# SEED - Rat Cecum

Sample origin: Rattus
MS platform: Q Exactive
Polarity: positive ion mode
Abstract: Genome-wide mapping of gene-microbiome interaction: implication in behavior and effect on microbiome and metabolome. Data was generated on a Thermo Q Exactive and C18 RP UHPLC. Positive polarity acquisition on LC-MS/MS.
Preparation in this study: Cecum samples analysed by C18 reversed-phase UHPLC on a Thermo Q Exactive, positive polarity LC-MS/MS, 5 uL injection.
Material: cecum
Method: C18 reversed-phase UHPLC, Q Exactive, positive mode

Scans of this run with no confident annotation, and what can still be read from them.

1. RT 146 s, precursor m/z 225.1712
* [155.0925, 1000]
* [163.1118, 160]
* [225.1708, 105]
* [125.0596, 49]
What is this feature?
Small ions: 155.0925 C6H11N4O+. Ranked ion formulas (unconfirmed): C11H21N4O+ 0.18.

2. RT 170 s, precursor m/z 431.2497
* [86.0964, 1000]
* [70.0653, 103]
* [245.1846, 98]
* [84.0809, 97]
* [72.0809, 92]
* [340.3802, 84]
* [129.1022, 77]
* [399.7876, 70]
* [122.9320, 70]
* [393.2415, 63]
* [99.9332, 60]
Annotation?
Likely formula C19H34N4O7 ([M+H]+, ion C19H35N4O7+). This scan alone may not settle the call.
Peaks: m/z 70.0653 C4H8N+; m/z 72.0809 C4H10N+; m/z 84.0809 C5H10N+; m/z 86.0964 C5H12N+; m/z 129.1022 C6H13N2O+

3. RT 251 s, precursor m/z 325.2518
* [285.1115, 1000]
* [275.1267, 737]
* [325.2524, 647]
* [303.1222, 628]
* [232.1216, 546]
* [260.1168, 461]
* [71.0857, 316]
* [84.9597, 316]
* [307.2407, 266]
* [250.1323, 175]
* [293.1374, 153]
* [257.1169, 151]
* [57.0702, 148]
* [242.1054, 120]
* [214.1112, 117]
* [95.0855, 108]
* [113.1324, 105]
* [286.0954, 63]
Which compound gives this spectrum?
The ion is C23H33O+. This scan alone may not settle the call. Much of the strong signal is not assigned to this ion.

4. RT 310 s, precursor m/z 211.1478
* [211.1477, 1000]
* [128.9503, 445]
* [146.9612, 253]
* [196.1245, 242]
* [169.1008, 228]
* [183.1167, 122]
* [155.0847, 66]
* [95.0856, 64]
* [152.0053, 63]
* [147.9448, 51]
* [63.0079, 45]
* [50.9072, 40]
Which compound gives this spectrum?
The ion is C16H19+.

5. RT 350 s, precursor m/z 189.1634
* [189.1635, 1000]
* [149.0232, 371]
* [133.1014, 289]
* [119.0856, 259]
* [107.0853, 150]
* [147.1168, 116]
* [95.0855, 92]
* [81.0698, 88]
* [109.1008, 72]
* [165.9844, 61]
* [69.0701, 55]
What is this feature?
The ion is C14H21+.
Candidates for C14H22O [M+H-H2O]+, with the chance of each: C=C(C)C1CCC2(C)CCC(O)C=C2C1, p=0.09; CC1(O)CCC2C=CCC3C(C21)C3(C)C (in silico), p=0.03; CC1=CC2(C=CC(C)O2)C(C(C)C)CC1, p=0.03; none of these, p=0.85
Peaks: m/z 69.0701 C5H9+; m/z 81.0698 C6H9+; m/z 95.0855 C7H11+ (loss of C7H10); m/z 107.0853 C8H11+ (loss of C6H10); m/z 109.1008 C8H13+ (loss of C6H8); m/z 119.0856 C9H11+ (loss of C5H10); m/z 133.1014 C10H13+ (loss of C4H8); m/z 147.1168 C11H15+ (loss of C3H6); m/z 189.1635 C14H21+ precursor

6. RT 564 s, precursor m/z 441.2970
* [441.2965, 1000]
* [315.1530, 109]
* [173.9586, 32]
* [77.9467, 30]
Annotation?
Best ion formula, uncertain: C26H42NaO4+.

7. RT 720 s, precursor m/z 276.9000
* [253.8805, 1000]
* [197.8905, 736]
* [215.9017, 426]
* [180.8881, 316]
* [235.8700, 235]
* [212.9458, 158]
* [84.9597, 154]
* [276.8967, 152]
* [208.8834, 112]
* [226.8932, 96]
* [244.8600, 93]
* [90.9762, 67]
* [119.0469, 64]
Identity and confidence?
Reads as inorganic or metal-containing ion.
